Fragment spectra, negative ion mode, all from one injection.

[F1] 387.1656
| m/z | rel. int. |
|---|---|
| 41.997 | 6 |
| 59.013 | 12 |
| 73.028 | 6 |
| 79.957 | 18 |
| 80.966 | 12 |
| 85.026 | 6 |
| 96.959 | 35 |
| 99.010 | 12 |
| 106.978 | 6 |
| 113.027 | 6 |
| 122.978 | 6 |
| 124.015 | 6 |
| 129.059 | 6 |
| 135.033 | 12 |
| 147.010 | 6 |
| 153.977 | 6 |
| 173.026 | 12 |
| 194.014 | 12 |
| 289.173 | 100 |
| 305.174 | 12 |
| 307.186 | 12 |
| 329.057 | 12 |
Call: Small ions: 113.027 C5H5O3-, 99.010 C4H3O3-. Observed at 1.1 min.

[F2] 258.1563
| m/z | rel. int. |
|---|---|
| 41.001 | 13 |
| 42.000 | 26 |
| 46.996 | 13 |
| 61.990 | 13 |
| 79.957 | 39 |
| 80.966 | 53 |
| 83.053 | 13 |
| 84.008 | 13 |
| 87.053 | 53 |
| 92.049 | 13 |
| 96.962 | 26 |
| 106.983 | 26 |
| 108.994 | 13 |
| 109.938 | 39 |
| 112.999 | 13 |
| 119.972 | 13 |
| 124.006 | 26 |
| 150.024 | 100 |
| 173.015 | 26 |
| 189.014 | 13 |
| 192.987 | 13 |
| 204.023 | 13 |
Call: Unassigned. The spectrum may be mixed. Observed at 1.1 min.

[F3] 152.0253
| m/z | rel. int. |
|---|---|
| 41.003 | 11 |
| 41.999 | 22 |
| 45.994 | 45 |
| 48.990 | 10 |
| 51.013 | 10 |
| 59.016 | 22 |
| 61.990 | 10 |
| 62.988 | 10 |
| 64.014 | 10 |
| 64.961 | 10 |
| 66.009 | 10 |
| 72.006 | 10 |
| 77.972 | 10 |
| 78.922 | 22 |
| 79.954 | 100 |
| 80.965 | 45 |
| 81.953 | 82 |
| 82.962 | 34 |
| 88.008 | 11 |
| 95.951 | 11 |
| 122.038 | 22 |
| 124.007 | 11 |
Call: Small ions: 59.016 C2H3O2-. Observed at 1.1 min.

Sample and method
Organism: Haliotis discus hannai
MS platform: ABI Sciex 5600 TripleTOF
This injection: material: hepatopancreas; acclimation: 30 °C for 62 days; treatment: 31 °C acute heat for 3 hours; method: negative ion mode, HILIC; heat exposure: group H exposure to 31°C for 3hours; chromatography: HILIC; Acquity UPLC BEH Amide (100 x 2.1mm, 1.7µm)
Project: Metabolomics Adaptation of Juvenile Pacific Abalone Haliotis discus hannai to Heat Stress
